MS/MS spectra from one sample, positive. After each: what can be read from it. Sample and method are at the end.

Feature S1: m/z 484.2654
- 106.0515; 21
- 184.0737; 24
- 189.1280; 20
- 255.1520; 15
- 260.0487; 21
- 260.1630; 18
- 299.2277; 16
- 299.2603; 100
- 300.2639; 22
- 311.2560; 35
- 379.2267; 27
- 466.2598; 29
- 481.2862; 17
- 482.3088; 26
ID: Best ion formula, uncertain: C21H43NO9P+. This scan alone may not settle the call. Retention 7.1 min.

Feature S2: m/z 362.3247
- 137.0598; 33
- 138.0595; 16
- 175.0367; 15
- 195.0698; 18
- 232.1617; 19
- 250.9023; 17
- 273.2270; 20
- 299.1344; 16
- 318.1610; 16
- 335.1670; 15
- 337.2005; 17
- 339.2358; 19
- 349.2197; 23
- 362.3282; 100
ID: By mass alone: 137.0598 C8H9O2+. Retention 7.1 min.

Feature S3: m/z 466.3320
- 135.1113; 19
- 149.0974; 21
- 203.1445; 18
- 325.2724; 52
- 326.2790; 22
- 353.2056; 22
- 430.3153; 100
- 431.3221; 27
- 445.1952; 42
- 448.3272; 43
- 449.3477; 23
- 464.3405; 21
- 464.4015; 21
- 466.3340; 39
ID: Composition C27H48NO3S+; not identified further. This scan alone may not settle the call. Retention 7.2 min.

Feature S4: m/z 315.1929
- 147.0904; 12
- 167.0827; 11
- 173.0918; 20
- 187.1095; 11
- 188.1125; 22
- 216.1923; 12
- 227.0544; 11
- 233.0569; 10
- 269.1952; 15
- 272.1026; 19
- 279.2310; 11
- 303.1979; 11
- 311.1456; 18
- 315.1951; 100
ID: Best ion formula, uncertain: C20H27O3+. This scan alone may not settle the call. Some main peaks are unassigned, so the spectrum may be mixed. Retention 7.3 min.

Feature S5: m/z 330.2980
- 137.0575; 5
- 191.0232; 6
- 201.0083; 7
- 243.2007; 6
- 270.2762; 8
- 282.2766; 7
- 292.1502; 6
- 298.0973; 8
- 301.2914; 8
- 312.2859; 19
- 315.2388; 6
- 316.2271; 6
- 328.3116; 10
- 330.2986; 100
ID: Best ion formula, uncertain: C19H40NO3+. This scan alone may not settle the call. Retention 7.3 min.

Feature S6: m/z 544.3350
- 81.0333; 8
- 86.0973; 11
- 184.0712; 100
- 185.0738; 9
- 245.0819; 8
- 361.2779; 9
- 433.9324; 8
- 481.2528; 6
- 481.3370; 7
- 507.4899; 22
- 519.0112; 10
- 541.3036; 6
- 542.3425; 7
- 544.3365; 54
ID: Best ion formula, uncertain: C26H52NNaO7P+. This scan alone may not settle the call. Retention 7.3 min.

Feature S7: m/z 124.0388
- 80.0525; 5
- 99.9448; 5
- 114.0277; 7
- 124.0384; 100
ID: Best ion formula, uncertain: C6H6NO2+. Retention 7.3 min.

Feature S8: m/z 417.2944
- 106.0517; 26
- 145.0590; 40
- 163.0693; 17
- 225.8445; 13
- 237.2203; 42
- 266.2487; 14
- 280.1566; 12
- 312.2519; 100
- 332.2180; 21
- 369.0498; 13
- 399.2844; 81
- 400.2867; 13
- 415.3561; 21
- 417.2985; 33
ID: Best ion formula, uncertain: C21H41N2O6+. Retention 7.3 min.
Peak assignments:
- 106.0517 C6H6N2+•
- 237.2203 C16H29O+
- 312.2519 C18H34NO3+
- 399.2844 C21H39N2O5+
- 417.2985 precursor

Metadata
Organism: Mus musculus
Instrument: maXis
This injection: extract: ethanol-water (9:1); method: reverse phase C18, ESI positive, maXis Impact HD; health: T1d, NASH driven HCC; time: 6 months; strain: C57Bl/6; antibiotics: none; material: feces; treatment: high-fat diet
Project: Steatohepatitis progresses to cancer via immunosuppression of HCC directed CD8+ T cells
